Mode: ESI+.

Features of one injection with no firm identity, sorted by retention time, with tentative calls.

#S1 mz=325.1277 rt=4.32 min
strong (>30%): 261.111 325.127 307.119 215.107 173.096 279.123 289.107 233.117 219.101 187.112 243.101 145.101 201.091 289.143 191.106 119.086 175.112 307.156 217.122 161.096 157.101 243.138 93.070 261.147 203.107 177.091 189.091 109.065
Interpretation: Low-mass fragments fit 157.101 C12H13+, 119.086 C9H11+, 109.065 C7H9O+, 93.070 C7H9+.

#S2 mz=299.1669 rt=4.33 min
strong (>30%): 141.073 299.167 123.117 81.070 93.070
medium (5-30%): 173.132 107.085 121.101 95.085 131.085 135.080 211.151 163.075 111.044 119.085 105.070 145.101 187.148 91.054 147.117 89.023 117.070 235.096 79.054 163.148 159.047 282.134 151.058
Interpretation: Low-mass fragments fit 163.148 C12H19+, 147.117 C11H15+, 135.080 C9H11O+, 123.117 C9H15+, 121.101 C9H13+, 119.085 C9H11+, 111.044 C6H7O2+, 107.085 C8H11+, 105.070 C8H9+, 95.085 C7H11+, 93.070 C7H9+, 91.054 C7H7+, 89.023 C3H5O3+, 81.070 C6H9+, 79.054 C6H7+.

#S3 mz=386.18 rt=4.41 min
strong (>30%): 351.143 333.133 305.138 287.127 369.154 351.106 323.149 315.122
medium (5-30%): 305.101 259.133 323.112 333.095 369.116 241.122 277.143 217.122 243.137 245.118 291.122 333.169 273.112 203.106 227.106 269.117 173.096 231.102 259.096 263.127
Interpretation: Not annotated.

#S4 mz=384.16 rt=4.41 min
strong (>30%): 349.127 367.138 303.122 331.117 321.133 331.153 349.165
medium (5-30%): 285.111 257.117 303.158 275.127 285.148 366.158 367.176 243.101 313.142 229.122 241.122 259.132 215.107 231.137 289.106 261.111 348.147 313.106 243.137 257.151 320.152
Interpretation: Probably not a sample metabolite as such: calcium adduct ion, CaC13H32N2O6S+.

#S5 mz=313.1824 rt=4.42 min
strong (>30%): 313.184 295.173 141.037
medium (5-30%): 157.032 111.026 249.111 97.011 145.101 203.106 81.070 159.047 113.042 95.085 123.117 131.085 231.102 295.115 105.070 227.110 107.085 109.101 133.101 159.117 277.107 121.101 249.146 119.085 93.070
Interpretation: Low-mass fragments fit 123.117 C9H15+, 121.101 C9H13+, 119.085 C9H11+, 109.101 C8H13+, 107.085 C8H11+, 105.070 C8H9+, 95.085 C7H11+, 93.070 C7H9+, 81.070 C6H9+.

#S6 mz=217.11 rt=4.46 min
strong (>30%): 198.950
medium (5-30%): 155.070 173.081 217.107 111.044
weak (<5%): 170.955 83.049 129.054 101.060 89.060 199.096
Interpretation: Unassigned.

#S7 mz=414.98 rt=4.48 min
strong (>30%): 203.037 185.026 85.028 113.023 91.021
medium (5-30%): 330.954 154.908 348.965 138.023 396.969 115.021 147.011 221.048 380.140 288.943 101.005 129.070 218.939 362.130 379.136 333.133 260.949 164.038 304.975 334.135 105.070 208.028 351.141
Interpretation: Low-mass fragments fit 129.070 C10H9+, 113.023 C5H5O3+, 105.070 C8H9+, 85.028 C4H5O2+.

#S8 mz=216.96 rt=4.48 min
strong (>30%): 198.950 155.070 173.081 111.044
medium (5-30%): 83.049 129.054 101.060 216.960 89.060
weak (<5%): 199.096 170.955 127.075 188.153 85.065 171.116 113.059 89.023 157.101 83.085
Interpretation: Not annotated.

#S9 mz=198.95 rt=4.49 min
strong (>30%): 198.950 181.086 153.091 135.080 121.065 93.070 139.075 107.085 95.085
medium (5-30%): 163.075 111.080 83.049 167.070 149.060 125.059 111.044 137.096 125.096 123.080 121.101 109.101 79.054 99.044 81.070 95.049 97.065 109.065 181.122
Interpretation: No confident match or formula.

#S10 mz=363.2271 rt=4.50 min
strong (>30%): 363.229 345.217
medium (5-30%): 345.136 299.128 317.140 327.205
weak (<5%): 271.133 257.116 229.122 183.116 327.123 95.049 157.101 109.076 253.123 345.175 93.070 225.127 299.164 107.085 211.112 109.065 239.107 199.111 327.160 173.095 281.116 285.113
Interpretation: Low-mass fragments fit 157.101 C12H13+, 109.076 C6H9N2+, 109.065 C7H9O+, 107.085 C8H11+, 95.049 C6H7O+, 93.070 C7H9+.

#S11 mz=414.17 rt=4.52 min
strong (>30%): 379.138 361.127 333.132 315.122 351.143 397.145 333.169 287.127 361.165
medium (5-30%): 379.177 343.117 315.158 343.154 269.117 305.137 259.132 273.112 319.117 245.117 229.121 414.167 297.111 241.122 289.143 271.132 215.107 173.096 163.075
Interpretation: Reads as metal adduct ion.

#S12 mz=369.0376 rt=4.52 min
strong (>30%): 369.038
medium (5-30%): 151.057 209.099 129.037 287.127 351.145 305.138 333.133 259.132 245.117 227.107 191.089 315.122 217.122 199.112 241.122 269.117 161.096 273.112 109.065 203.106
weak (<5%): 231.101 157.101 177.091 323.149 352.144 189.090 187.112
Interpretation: Low-mass fragments fit 157.101 C12H13+, 109.065 C7H9O+.

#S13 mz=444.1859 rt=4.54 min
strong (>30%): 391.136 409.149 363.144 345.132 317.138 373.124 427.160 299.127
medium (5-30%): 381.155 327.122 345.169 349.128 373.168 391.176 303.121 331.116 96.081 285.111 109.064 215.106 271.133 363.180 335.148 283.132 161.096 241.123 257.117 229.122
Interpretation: Low-mass fragments fit 109.064 C7H9O+, 96.081 C6H10N+.

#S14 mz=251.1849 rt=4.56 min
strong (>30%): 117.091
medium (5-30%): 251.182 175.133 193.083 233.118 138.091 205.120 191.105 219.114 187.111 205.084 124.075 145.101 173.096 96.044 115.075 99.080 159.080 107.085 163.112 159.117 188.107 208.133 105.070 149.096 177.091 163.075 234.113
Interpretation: Low-mass fragments fit 138.091 C8H12NO+, 124.075 C7H10NO+, 117.091 C6H13O2+, 96.044 C5H6NO+.

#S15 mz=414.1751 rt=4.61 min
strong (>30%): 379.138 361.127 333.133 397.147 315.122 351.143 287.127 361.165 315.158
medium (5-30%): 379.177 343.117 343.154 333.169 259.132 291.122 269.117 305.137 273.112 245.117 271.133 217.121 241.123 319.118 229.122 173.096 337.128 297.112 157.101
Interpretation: Low-mass fragments fit 157.101 C12H13+.
